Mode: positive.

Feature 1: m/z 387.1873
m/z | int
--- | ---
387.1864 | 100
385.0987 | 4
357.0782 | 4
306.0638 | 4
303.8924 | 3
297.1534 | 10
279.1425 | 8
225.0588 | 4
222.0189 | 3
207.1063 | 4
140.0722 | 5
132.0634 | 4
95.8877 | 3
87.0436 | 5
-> By mass alone: 87.0436 C4H7O2+. Eluted at 130 s.

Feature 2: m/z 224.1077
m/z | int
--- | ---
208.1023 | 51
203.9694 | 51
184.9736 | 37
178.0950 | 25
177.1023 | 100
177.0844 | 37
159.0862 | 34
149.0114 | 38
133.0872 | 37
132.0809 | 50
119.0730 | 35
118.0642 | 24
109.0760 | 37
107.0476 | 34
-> By mass alone: 132.0809 C9H10N+, 118.0642 C8H8N+. Eluted at 117 s.

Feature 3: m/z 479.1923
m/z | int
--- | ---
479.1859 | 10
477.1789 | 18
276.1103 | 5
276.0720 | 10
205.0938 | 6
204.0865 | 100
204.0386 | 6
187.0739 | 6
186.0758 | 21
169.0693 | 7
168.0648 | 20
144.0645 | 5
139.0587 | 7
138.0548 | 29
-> By mass alone: 144.0645 C6H10NO3+. Ranked ion formulas (unconfirmed): C25H27N4O6+, score 0.08. Eluted at 50 s.

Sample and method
Species: Homo sapiens
MS platform: maXis impact HD
Preparation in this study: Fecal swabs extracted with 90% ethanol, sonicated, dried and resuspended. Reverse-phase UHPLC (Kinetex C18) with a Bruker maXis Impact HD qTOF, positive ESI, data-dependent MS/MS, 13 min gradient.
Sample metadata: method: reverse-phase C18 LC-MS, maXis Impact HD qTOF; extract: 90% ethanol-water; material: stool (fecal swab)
Data set: American Gut Phase 1 - Metabolomics
